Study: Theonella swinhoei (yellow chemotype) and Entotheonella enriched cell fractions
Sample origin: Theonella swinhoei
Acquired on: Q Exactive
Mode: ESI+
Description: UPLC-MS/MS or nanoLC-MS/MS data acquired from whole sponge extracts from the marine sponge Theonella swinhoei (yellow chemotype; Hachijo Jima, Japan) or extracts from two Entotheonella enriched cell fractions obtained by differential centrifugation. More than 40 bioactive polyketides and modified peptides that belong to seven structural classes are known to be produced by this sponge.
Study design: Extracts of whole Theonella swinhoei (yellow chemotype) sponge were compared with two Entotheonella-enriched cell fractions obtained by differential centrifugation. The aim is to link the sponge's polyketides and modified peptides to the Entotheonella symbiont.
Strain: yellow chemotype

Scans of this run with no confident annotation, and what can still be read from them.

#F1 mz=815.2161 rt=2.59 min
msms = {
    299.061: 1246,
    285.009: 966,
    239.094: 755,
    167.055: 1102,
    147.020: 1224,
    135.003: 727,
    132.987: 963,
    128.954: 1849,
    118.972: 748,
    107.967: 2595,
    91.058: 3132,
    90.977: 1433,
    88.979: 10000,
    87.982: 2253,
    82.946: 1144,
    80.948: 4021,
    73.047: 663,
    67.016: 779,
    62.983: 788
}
Likely siloxane background ion. This scan alone may not settle the call. Estimated probability 0.93.

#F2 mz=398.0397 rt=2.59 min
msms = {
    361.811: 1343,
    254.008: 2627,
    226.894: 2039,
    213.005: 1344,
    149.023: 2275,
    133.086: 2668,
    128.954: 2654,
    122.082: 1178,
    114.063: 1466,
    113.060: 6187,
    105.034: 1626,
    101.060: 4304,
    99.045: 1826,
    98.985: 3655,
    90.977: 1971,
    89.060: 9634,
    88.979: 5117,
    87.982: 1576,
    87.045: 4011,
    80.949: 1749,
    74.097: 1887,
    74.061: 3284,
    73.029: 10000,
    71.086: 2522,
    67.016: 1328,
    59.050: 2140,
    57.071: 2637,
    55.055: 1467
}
Fragments with one fitting formula: 122.082 C4H12NO3+, 89.060 C4H9O2+, 87.045 C4H7O2+, 74.097 C4H12N+, 74.061 C3H8NO+, 73.029 C3H5O2+, 71.086 C5H11+, 59.050 C3H7O+, 57.071 C4H9+, 55.055 C4H7+. Tentative formulas, best first: C12H18NO10P2+ (score 0.08, explains 89%).

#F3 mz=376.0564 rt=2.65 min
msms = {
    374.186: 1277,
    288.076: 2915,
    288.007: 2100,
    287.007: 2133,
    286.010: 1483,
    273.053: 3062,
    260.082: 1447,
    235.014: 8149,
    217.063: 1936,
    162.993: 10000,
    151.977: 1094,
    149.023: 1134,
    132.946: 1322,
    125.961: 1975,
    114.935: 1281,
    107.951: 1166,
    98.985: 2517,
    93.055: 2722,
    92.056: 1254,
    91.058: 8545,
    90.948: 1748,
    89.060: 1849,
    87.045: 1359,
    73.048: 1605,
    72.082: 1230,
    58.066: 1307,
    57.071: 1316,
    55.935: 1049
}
Fragments with one fitting formula: 93.055 C3H9O3+, 89.060 C4H9O2+, 87.045 C4H7O2+, 72.082 C4H10N+, 58.066 C3H8N+, 57.071 C4H9+.
